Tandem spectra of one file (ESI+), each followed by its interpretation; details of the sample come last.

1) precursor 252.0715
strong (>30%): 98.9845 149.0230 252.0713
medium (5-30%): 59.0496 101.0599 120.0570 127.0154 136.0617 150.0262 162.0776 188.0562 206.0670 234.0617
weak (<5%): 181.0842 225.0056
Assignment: Small ions: 136.0617 C5H6N5+, 59.0496 C3H7O+. tR 2.8 min.

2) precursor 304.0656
strong (>30%): 69.0704 [C5H9+] 111.1168 212.0549 [C9H10NO5+ (loss of C2H4O4)]
medium (5-30%): 84.0446 [C4H6NO+] 85.0287 [C4H5O2+] 148.0750 [C9H10NO+ (loss of C2H4O8)] 194.0445 [C9H8NO4+ (loss of C2H6O5)] 257.0089
weak (<5%): 182.9722 200.9828
Assignment: Tentative composition C11H14NO9+. (p = 0.68). tR 2.8 min.

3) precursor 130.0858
strong (>30%): 84.0811 [C5H10N+ (loss of CH2O2)] 130.0859 [precursor]
medium (5-30%): 84.0447 [C4H6NO+ (loss of C2H6O)] 88.0759 [C4H10NO+ (loss of C2H2O)]
Assignment: Tentatively Pipecolic acid, O=C(O)C1CCCCN1 (C6H11NO2, [M+H]+). Class: Carboxylic acids and derivatives. (p = 0.68). tR 2.9 min.
Candidates for C6H11NO2 [M+H]+, with the chance of each: Pipecolic acid, O=C(O)C1CCCCN1 (0.68); something else (0.32)

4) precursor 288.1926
strong (>30%): 119.0854 [C9H11+ (loss of C4H15N3O4)] 129.1019 [C6H13N2O+ (loss of C7H13NO3)] 135.0802 [C9H11O+ (loss of C4H15N3O3)] 148.0751 [C9H10NO+ (loss of C4H16N2O3)]
medium (5-30%): 69.0703 [C5H9+] 72.0812 [C4H10N+] 86.0968 [C5H12N+] 91.0542 [C7H7+ (loss of C6H19N3O4)] 95.0493 [C6H7O+ (loss of C7H19N3O3)] 98.9843 107.0491 [C7H7O+ (loss of C6H19N3O3)] 111.1168 [C8H15+ (loss of C5H11N3O4)]
weak (<5%): 120.0886 127.0152
Assignment: Tentative composition C13H26N3O4+. (p = 0.73). tR 3.0 min.

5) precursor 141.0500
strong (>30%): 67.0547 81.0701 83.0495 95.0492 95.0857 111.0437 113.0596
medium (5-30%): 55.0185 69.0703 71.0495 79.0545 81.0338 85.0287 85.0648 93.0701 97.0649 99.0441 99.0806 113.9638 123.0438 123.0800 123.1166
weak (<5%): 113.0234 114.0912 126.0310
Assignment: Small ions: 81.0701 C6H9+, 79.0545 C6H7+, 67.0547 C5H7+. tR 3.1 min.

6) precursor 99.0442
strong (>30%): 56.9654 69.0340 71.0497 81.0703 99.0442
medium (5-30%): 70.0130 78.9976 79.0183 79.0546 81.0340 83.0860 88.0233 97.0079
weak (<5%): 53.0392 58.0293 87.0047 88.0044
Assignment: Tentative composition C5H7O2+. Possibly formed in the source. tR 3.1 min.

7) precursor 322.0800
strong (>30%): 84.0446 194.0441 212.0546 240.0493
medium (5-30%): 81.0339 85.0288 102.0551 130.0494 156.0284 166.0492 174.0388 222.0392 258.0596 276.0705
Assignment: Small ions: 130.0494 C5H8NO3+, 102.0551 C4H8NO2+, 85.0288 C4H5O2+, 84.0446 C4H6NO+, 81.0339 C5H5O+. Possible markers: 84.0446 (glutamate or glutamine fragment). tR 3.1 min.

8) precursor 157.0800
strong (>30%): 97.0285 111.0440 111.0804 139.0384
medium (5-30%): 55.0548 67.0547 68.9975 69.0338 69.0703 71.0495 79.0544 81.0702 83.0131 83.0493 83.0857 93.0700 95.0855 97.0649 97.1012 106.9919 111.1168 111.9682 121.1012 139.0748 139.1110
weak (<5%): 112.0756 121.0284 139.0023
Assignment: Small ions: 97.1012 C7H13+, 95.0855 C7H11+, 93.0700 C7H9+, 83.0857 C6H11+, 81.0702 C6H9+, 79.0544 C6H7+, 69.0703 C5H9+, 67.0547 C5H7+, 55.0548 C4H7+. tR 3.2 min.

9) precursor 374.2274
strong (>30%): 200.0914 [C9H14NO4+ (loss of C8H18N2O2)] 285.1438 [C13H21N2O5+ (loss of C4H11NO)] 357.1991 374.2264 [precursor]
medium (5-30%): 70.0654 [C4H8N+] 73.0471 84.0806 [C5H10N+] 85.0290 [C4H5O2+] 86.0967 [C5H12N+] 89.9964 98.9842 147.1490 [C7H19N2O+] 173.1700 186.0723 [C3H12N3O6+ (loss of C14H20)] 211.1423 325.1544
Assignment: Tentative composition C17H32N3O6+. (p = 0.84). tR 3.2 min.

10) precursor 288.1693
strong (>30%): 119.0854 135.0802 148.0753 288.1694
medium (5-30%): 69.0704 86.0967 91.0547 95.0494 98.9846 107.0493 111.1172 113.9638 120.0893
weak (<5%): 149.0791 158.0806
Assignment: Candidate ion formulas, none certain: C16H22N3O2+ (76% of fragment height). Top candidate: [M+H]+ of C16H21N3O2. Assuming C16H22N3O2+: fragments: 148.0753 C9H10NO+, 135.0802 C9H11O+, 119.0854 C9H11+, 111.1172 C8H15+, 107.0493 C7H7O+, 95.0494 C6H7O+, 91.0547 C7H7+, 86.0967 C5H12N+, 69.0704 C5H9+. tR 3.4 min.

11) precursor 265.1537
strong (>30%): 72.0814 [C4H10N+ (loss of C10H11NO3)]
medium (5-30%): 64.9236 81.0701 [C6H9+ (loss of C8H12N2O3)] 85.0289 [C4H5O2+ (loss of C10H16N2O)] 87.0446 [C4H7O2+ (loss of C10H14N2O)] 95.0858 [C7H11+ (loss of C7H10N2O3)] 98.8600 120.0809 [C8H10N+ (loss of C6H11NO3)] 137.0598 [C8H9O2+ (loss of C6H12N2O)] 142.9599 158.9977 165.0554 [C9H9O3+ (loss of C5H12N2)] 166.0872 177.0907 [C11H13O2+ (loss of C3H8N2O)] 179.9739 202.9639 207.1011 [C12H15O3+ (loss of C2H6N2)] 211.0603 216.9443 265.1543 [precursor]
Assignment: [M+H]+ of C14H20N2O3; a weak lead is Valylphenylalanine, CC(C)C(N)C(=O)NC(Cc1ccccc1)C(=O)O or something close to it. Class: Carboxylic acids and derivatives. (p = 0.51). tR 3.4 min.
Candidates for C14H20N2O3 [M+H]+, with the chance of each: Valylphenylalanine, CC(C)C(N)C(=O)NC(Cc1ccccc1)C(=O)O (0.42); something else (0.58)

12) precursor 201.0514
strong (>30%): 98.9844 [H4O4P+ (loss of C5H10O2)] 127.0153 [C2H8O4P+ (loss of C3H6O2)]
medium (5-30%): 69.0340 [C4H5O+ (loss of CH9O5P)] 85.0288 [C4H5O2+ (loss of CH9O4P)] 95.0858 119.0855
weak (<5%): 69.0703 [C5H9+ (loss of H5O6P)] 93.0702 137.9642 183.1014
Assignment: Tentative composition C5H14O6P+. This spectrum alone may not be enough to confirm it. (p = 0.81). tR 3.6 min.
Candidates for C5H13O6P [M+H]+, with the chance of each: 1,3-dihydroxypropan-2-yl ethyl hydrogen phosphate, CCOP(=O)(O)OC(CO)CO (0.21); 2,3-dihydroxypropyl ethyl hydrogen phosphate, CCOP(=O)(O)OCC(O)CO (0.15); something else (0.64)

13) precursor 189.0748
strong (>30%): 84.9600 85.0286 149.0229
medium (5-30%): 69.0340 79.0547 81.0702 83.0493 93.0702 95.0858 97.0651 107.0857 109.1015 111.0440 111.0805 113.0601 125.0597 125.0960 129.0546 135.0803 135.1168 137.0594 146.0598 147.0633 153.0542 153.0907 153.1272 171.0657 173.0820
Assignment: Ion C8H13O5+, likely [M+H]+ of C8H12O5; structure open. tR 3.6 min.

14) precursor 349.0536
strong (>30%): 137.0455 [C5H5N4O+]
medium (5-30%): 70.0656 [C4H8N+] 86.0968 97.0286 [C5H5O2+] 120.0810 [C8H10N+] 136.0617
Assignment: [M+H]+ of C10H13N4O8P; a weak lead is Inosine-5'-monophosphate, O=c1nc[nH]c2c1ncn2C1OC(COP(=O)(O)O)C(O)C1O or something close to it. (p = 0.61). tR 3.6 min.
Candidates for C10H13N4O8P [M+H]+, with the chance of each: Inosine-5'-monophosphate, O=c1nc[nH]c2c1ncn2C1OC(COP(=O)(O)O)C(O)C1O (0.39); inosine 3'-monophosphate, O=P(O)(O)OC1C(CO)OC(n2cnc3c(O)ncnc32)C1O (0.05); O=P(O)(O)OCC1OC(n2cnc3nc(O)ncc32)C(O)C1O (0.04); something else (0.52)

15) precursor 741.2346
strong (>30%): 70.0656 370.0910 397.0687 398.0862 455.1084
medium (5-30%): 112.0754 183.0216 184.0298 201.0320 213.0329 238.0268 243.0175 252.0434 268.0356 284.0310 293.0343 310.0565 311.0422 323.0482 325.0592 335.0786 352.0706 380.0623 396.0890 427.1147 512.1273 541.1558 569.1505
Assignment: Small ions: 112.0754 C6H10NO+, 70.0656 C4H8N+. Possible markers: 70.0656 (proline immonium). tR 3.7 min.

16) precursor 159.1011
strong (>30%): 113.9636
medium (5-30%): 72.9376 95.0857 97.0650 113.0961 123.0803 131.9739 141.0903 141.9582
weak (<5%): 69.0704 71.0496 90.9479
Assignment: Ion C8H15O3+, likely [M+H]+ of C8H14O3; structure open. Some main peaks are unassigned, so the spectrum may be mixed. tR 3.8 min.

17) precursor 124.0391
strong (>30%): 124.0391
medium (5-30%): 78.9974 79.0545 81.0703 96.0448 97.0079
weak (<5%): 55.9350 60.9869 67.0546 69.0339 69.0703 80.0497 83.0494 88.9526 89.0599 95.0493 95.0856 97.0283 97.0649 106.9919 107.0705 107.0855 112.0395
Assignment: Tentative composition C6H6NO2+. A better scan would help confirm this. tR 3.8 min.

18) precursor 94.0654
strong (>30%): 94.0653 [precursor]
medium (5-30%): 67.0547 [C5H7+ (loss of HCN)]
weak (<5%): 77.0390 [C6H5+ (loss of NH3)]
Assignment: Tentative composition C6H8N+. (p = 0.58). tR 3.8 min.

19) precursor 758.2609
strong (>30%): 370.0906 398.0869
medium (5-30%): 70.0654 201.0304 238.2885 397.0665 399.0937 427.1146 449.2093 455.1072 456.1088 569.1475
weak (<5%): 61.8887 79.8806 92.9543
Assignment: Small ions: 70.0654 C4H8N+. Possible markers: 70.0654 (proline immonium). Candidate ion formulas, none certain: C35H45NNaO16+ (85% of fragment height). tR 3.9 min.

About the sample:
Listed for the study as a whole: Bacteria, Fungi
Instrument: Q Exactive Plus
Setting: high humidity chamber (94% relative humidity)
Material: building material coupon swab
Project: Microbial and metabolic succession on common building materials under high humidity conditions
Keywords: metabolomics, built environment
